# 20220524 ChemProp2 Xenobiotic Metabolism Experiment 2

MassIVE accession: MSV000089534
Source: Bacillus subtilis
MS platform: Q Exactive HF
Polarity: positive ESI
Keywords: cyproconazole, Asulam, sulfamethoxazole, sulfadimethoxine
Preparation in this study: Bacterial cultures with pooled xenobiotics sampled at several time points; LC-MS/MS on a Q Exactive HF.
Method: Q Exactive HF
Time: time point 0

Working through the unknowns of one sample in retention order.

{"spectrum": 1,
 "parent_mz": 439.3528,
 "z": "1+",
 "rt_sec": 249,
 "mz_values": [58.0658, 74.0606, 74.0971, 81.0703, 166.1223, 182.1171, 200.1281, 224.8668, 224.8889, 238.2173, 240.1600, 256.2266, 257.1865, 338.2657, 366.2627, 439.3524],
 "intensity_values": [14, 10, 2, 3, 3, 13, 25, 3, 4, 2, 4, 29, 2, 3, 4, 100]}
Tentatively CC1(C)CC2(CC(C)(C)N1)OC1(CCCCCCCCCCC1)N(CC(O)CO)C2=O (C25H46N2O4, [M+H]+). (p = 0.61).
Fragment ions: 58.0658: C3H8N+; 74.0606: C3H8NO+; 74.0971: C4H12N+; 81.0703: C6H9+; 166.1223: C10H16NO+; 182.1171: C10H16NO2+; 200.1281: C10H18NO3+; 238.2173: C15H28NO+; 240.1600: C13H22NO3+ loss of C12H25NO; 256.2266: C15H30NO2+ loss of C10H17NO2; 257.1865: C13H25N2O3+ loss of C12H22O; 439.3524: C25H47N2O4+ (precursor)
Candidates for C25H46N2O4 [M+H]+, with the chance of each: CC1(C)CC2(CC(C)(C)N1)OC1(CCCCCCCCCCC1)N(CC(O)CO)C2=O: 61%; something else: 39%

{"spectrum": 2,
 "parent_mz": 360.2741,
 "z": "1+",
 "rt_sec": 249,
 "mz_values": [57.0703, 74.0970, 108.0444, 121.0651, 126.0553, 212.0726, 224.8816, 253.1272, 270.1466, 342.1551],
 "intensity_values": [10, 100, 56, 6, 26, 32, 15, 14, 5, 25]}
Ion formula probably C19H38NO5+. (p = 0.81).
Fragment ions: 57.0703: C4H9+; 74.0970: C4H12N+; 108.0444: C6H6NO+; 121.0651: C8H9O+; 126.0553: C6H8NO2+

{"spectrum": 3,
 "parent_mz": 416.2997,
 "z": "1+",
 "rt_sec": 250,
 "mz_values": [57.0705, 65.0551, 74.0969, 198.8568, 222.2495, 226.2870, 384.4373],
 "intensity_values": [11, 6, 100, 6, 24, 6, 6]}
Ion formula probably C22H42NO6+. This ion alone may not settle the call. (p = 0.58).
Fragment ions: 57.0705: C4H9+; 74.0969: C4H12N+

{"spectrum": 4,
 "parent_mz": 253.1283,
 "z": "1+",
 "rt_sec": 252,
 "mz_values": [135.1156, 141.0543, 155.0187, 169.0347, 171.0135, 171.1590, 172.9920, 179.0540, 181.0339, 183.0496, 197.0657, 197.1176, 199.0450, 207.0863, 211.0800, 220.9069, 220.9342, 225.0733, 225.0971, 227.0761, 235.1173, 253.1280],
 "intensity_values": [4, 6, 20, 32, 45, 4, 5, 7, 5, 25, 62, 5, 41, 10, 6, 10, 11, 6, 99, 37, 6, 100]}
Mass differences fit C2H4 to 225.0971, C4H8 to 197.0657. Formula: undetermined. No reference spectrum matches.

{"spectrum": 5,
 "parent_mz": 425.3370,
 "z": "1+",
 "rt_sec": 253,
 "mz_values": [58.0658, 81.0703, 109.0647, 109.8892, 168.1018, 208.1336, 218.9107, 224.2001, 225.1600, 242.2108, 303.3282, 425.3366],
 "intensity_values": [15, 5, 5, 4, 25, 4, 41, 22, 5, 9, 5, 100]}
Low-mass fragments fit 109.0647 C7H9O+, 81.0703 C6H9+. Formula: undetermined. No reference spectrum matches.

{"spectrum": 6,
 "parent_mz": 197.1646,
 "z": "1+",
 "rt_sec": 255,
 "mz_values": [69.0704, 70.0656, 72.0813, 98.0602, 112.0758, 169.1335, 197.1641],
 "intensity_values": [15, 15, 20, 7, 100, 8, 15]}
C11H21N2O+; most likely C11H20N2O as [M+H]+. No structure assigned. (p = 0.70).
Fragment ions: 69.0704: C5H9+ loss of C6H12N2O; 70.0656: C4H8N+ loss of C7H13NO; 72.0813: C4H10N+ loss of C7H11NO; 98.0602: C5H8NO+ loss of C6H13N; 112.0758: C6H10NO+ loss of C5H11N; 169.1335: C9H17N2O+ loss of C2H4; 197.1641: C11H21N2O+ (precursor)
Candidates for C11H20N2O [M+H]+, with the chance of each: di(piperidin-1-yl)methanone, O=C(N1CCCCC1)N1CCCCC1: 21%; something else: 79%

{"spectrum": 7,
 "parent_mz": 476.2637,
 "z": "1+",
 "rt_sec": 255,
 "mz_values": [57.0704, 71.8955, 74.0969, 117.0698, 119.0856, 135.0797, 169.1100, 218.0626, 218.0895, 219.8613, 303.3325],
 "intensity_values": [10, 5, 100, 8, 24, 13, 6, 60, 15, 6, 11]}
Low-mass fragments fit 119.0856 C9H11+, 117.0698 C9H9+. Formula: undetermined. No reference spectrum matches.

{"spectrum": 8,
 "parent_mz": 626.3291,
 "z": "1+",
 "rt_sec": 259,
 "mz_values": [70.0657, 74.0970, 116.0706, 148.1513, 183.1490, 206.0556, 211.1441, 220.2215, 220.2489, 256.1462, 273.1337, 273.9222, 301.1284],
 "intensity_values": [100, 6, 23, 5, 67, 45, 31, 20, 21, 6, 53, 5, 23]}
Ion formula probably C31H44N7O7+. (p = 0.83).
Fragment ions: 70.0657: C4H8N+; 74.0970: C4H12N+; 116.0706: C5H10NO2+; 183.1490: C10H19N2O+; 206.0556: C9H8N3O3+; 211.1441: C11H19N2O2+; 301.1284: C14H21O7+
